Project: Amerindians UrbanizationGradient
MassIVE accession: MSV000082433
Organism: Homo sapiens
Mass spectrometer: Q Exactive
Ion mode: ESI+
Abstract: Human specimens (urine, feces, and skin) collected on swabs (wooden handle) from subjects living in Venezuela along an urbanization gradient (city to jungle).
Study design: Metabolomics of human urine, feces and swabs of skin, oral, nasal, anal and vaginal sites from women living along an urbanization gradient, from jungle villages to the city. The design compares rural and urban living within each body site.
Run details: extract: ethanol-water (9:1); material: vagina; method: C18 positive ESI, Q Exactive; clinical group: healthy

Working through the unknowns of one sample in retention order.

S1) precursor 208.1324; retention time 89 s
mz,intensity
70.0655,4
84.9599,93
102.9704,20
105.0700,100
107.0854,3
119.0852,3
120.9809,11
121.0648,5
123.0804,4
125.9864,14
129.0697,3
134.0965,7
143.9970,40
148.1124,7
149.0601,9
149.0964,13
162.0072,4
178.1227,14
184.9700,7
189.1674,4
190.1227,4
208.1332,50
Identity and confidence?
The ion is C12H18NO2+. A better scan would help confirm this. Much of the strong signal is not assigned to this ion.

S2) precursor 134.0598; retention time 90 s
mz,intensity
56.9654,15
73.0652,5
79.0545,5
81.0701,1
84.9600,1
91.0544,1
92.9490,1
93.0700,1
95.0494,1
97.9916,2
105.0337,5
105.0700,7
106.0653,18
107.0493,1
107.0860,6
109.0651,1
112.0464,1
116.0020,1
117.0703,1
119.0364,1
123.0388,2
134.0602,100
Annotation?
The ion is C8H8NO+.

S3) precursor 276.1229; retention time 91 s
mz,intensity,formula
70.0655,4,C4H8N+
83.0605,2,
83.0858,2,C6H11+
84.0444,4,C4H6NO+
101.0709,4,
111.0806,17,C7H11O+
112.0841,2,
116.0707,8,C5H10NO2+
121.0648,2,C8H9O+
128.1070,2,C7H14NO+
129.0659,8,
130.0500,10,C5H8NO3+
131.0491,8,C9H7O+
137.0597,6,C8H9O2+
147.0766,8,
161.0599,15,C10H9O2+
163.0759,4,C10H11O2+
175.0761,3,C11H11O2+
189.0423,3,C10H7NO3+•
230.1179,2,C14H16NO2+
257.1500,3,
276.1229,100,C15H18NO4+ precursor
Best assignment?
Best ion formula, uncertain: C15H18NO4+. (p = 0.72)

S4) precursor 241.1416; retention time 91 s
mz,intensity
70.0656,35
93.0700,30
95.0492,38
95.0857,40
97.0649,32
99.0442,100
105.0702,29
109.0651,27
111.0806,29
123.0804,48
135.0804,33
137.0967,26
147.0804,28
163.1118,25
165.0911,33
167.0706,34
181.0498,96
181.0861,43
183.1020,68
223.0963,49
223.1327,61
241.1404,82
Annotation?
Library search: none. Formula: undetermined. Small ions: 95.0857 C7H11+, 93.0700 C7H9+, 70.0656 C4H8N+.

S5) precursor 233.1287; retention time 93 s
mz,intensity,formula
56.9657,6,
69.0706,3,
84.9597,11,
105.0704,8,C8H9+
121.0649,2,
132.0807,9,C9H10N+
139.0758,3,
144.0809,100,C10H10N+
161.0964,3,
176.9395,3,
179.1073,16,C11H15O2+
197.1180,6,
199.0971,2,
204.9337,5,
205.0749,10,
210.9508,10,
215.1192,3,
223.0869,3,
228.9630,3,
233.1306,5,C13H17N2O2+ precursor
Identity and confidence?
Ion C13H17N2O2+, likely [M+H]+ of C13H16N2O2; structure open. Class: Indoles and derivatives. (p = 0.83)

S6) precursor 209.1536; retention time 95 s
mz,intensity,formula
71.0496,14,C4H7O+
84.9599,51,
93.0701,9,C7H9+
99.0442,19,C5H7O2+
102.9702,10,
105.0700,100,C8H9+
106.0733,15,
107.0858,9,C8H11+
109.0649,13,C7H9O+
109.1015,8,C8H13+
123.0807,23,C8H11O+
133.1014,13,C10H13+
134.0963,8,
143.9973,17,
148.1122,21,
149.0602,12,
149.0961,8,C10H13O+
151.0756,10,C9H11O2+
151.1120,20,C10H15O+
177.0552,9,
178.1227,11,
209.1549,8,C13H21O2+ precursor
What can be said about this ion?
Ion C13H21O2+, likely [M+H]+ of C13H20O2; structure open. (p = 0.79)

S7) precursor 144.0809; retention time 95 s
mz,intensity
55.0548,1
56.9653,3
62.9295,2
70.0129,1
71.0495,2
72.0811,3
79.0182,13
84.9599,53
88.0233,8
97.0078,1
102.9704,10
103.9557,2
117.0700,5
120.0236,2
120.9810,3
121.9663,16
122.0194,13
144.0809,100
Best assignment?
Best ion formula, uncertain: C10H10N+. A better scan would help confirm this.

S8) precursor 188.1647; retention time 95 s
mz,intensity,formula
71.0859,21,C5H11+
74.0240,63,C2H4NO2+
81.0701,32,C6H9+
86.0603,22,C4H8NO+
86.0967,21,C5H12N+
88.0758,24,C4H10NO+
95.0857,40,C7H11+
97.1014,18,C7H13+
99.0805,28,C6H11O+
105.0700,17,
115.1120,31,C7H15O+
123.0805,86,
124.0840,17,
128.1070,24,C7H14NO+
129.0909,25,C7H13O2+
132.1021,20,C6H14NO2+
142.1228,43,C8H16NO+
145.1338,24,
151.0757,27,
155.0341,22,
158.1543,72,C9H20NO+
188.1646,100,C10H22NO2+ precursor
What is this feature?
Ion C10H22NO2+, likely [M+H]+ of C10H21NO2; structure open. (p = 0.77)

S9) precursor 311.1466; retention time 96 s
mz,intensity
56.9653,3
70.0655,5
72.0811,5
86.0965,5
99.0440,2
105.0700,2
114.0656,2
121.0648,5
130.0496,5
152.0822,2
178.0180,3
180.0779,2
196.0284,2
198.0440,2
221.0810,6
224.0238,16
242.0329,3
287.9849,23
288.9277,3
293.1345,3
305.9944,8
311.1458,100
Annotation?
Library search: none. Formula: undetermined. Small ions: 130.0496 C5H8NO3+, 114.0656 C4H8N3O+, 105.0700 C8H9+, 86.0965 C5H12N+, 72.0811 C4H10N+, 70.0655 C4H8N+.

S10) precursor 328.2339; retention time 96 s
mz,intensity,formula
70.0655,34,
71.0689,6,
72.0812,10,
86.0966,25,
89.0599,87,C4H9O2+
103.0392,7,C4H7O3+
116.0709,29,
123.0809,8,C8H11O+
133.0861,62,C6H13O3+
144.0809,44,
170.0567,6,
172.9530,6,
177.1128,12,C8H17O4+
183.0544,6,
185.1648,8,
213.1229,8,
214.1265,10,
224.0238,6,
271.1193,6,
283.1752,100,C12H27O7+
287.9844,10,
309.1689,20,
Best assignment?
Best ion formula, uncertain: C14H34NO7+. A better scan would help confirm this. (p = 0.83)

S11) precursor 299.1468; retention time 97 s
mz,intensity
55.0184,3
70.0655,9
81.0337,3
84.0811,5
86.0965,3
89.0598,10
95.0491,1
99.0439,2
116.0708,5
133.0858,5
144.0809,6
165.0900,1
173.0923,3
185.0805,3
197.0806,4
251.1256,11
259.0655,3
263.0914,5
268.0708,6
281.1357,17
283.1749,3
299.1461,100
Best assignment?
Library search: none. Formula: undetermined. Mass differences fit H2O to 281.1357. Small ions: 144.0809 C10H10N+, 116.0708 C5H10NO2+, 89.0598 C4H9O2+, 86.0965 C5H12N+, 84.0811 C5H10N+, 81.0337 C5H5O+, 70.0655 C4H8N+, 55.0184 C3H3O+.

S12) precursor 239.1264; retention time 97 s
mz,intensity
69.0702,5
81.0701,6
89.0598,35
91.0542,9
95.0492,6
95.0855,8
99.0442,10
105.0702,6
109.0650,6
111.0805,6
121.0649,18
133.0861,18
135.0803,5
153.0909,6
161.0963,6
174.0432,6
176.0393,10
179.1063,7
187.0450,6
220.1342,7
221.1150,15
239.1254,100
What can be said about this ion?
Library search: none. Candidate ion formulas, none certain: C13H19O4+ (76% of fragment height). If right, neutral C13H18O4, [M+H]+. Under C13H19O4+: peaks explained: 179.1063 C11H15O2+, 161.0963 C11H13O+, 153.0909 C9H13O2+, 135.0803 C9H11O+, 133.0861 C6H13O3+, 121.0649 C8H9O+, 111.0805 C7H11O+, 109.0650 C7H9O+, 105.0702 C8H9+, 99.0442 C5H7O2+, 95.0855 C7H11+, 95.0492 C6H7O+, 91.0542 C7H7+, 89.0598 C4H9O2+, 81.0701 C6H9+, 69.0702 C5H9+. Mass differences fit H2O to 221.1150, C2H4O2 to 179.1063.

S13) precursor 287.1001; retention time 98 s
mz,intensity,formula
70.0655,3,C4H8N+
72.0812,3,C4H10N+
81.0701,1,C6H9+
86.0967,4,C5H12N+
99.0440,1,C5H7O2+
116.0708,8,C5H10NO2+
121.0649,3,C8H9O+
123.0529,14,C4H8N2NaO+
125.0602,2,
143.1181,4,
151.0478,7,C5H8N2NaO2+
152.0322,6,C5H7NNaO3+
153.0549,2,
159.0429,1,
169.0587,6,C5H10N2NaO3+
185.0810,3,C9H13O4+
205.1224,1,
242.0795,4,C12H13NNaO3+
251.1280,1,
268.1597,1,
270.0739,23,C13H13NNaO4+
287.1002,100,C13H16N2NaO4+ precursor
Annotation?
[M+Na]+ of C13H16N2O4, probably Phenylacetylglutamine, NC(=O)CCC(NC(=O)Cc1ccccc1)C(=O)O. (p = 0.84).
Chance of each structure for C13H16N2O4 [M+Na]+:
  Phenylacetylglutamine, NC(=O)CCC(NC(=O)Cc1ccccc1)C(=O)O (84%)
  not listed (16%)

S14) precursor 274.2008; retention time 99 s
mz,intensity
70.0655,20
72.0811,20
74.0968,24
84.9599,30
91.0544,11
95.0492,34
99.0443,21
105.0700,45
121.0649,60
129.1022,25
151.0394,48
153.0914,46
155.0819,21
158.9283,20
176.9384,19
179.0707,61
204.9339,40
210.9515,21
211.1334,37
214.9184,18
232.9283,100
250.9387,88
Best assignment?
Best ion formula, uncertain: C14H28NO4+. A better scan would help confirm this. Much of the strong signal is not assigned to this ion.

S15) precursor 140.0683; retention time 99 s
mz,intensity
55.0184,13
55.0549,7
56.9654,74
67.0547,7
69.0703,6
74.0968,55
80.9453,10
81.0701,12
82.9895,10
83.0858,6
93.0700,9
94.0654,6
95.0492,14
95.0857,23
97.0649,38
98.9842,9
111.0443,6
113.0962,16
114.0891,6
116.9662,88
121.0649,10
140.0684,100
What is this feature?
Best ion formula, uncertain: C5H11NNaO2+. The call may need more than this one scan. Much of the strong signal is not assigned to this ion.

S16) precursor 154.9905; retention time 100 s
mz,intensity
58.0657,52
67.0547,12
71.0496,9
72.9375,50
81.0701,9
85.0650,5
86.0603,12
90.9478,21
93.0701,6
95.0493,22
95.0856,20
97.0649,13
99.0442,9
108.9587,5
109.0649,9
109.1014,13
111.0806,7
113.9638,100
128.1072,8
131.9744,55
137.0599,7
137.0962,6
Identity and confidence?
Reads as iron adduct ion (FeC4H7N2O+). (p = 0.93)

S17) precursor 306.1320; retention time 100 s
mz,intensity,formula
70.0656,7,C4H8N+
105.0700,4,C8H9+
109.0650,5,C7H9O+
116.0708,19,C5H10NO2+
131.0495,6,C9H7O+
133.0647,3,C9H9O+
137.0597,4,C8H9O2+
143.1071,5,C8H15O2+
149.0963,3,C10H13O+
152.0708,3,C8H10NO2+
161.0601,12,C10H9O2+
167.0706,8,C9H11O3+
167.1069,4,C10H15O2+
173.0598,3,C11H9O2+
188.0706,4,C11H10NO2+
191.0704,61,C11H11O3+
192.0747,3,
193.0854,3,C11H13O3+
207.1370,5,C13H19O2+
225.1486,6,
243.1598,5,
306.1328,100,C16H20NO5+ precursor
Identity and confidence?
Best ion formula, uncertain: C16H20NO5+. (p = 0.64)

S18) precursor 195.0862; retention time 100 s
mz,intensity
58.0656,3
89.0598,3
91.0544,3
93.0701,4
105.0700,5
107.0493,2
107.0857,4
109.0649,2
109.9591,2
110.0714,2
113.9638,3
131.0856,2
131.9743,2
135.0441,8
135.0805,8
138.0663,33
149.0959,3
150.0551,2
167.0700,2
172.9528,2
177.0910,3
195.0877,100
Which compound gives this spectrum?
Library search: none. Formula: undetermined. Small ions: 89.0598 C4H9O2+, 58.0656 C3H8N+.

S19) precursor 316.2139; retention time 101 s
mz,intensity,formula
70.0655,5,C4H8N+
81.0338,6,C5H5O+
81.0701,6,C6H9+
86.0966,12,C5H12N+
87.0443,4,C4H7O2+
88.1122,4,C5H14N+
102.0915,100,C5H12NO+
116.0708,13,C5H10NO2+
123.1169,24,C9H15+
128.1073,5,C7H14NO+
165.0547,4,C9H9O3+
167.0709,5,C9H11O3+
170.0580,4,
173.1284,8,
182.0573,4,
185.0812,8,C9H13O4+
194.0573,20,
197.0813,12,
209.0812,15,
263.0916,11,
281.1009,5,
316.2121,48,C16H30NO5+ precursor
Identity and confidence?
Ion C16H30NO5+, likely [M+H]+ of C16H29NO5; structure open. (p = 0.78).
Chance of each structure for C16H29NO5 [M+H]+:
  CC1(C)CC(OC(=O)CCCC(=O)O)CC(C)(C)N1CCO (in silico) (13%)
  COC(=O)CCC(=O)OCCN1C(C)(C)CC(O)CC1(C)C (3%)
  not listed (84%)

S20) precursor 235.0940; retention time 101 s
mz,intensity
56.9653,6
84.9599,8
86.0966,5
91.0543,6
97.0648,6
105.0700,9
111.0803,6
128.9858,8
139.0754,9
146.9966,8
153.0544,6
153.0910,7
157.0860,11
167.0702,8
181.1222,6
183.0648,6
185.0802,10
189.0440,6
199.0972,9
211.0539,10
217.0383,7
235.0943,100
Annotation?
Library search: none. Formula: undetermined. Small ions: 105.0700 C8H9+, 91.0543 C7H7+, 86.0966 C5H12N+.

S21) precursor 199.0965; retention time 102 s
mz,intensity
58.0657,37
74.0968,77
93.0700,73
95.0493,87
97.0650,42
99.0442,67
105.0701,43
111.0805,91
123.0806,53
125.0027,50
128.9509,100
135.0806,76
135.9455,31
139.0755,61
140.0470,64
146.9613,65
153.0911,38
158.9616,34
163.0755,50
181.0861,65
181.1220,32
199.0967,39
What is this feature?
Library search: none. Formula: undetermined. Mass differences fit H2O to 181.0861, 2 H2O to 163.0755, C2H4O2 to 139.0755, CH2O2 + H2O to 135.0806. Small ions: 105.0701 C8H9+, 95.0493 C6H7O+, 93.0700 C7H9+, 58.0657 C3H8N+.

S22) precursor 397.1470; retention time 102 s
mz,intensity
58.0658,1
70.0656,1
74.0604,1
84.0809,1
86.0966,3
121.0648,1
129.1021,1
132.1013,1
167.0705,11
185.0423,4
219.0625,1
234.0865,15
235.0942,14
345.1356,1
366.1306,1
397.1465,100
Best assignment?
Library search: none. Formula: undetermined. Mass differences fit C6H10O5 to 235.0942. Small ions: 86.0966 C5H12N+, 74.0604 C3H8NO+, 70.0656 C4H8N+.
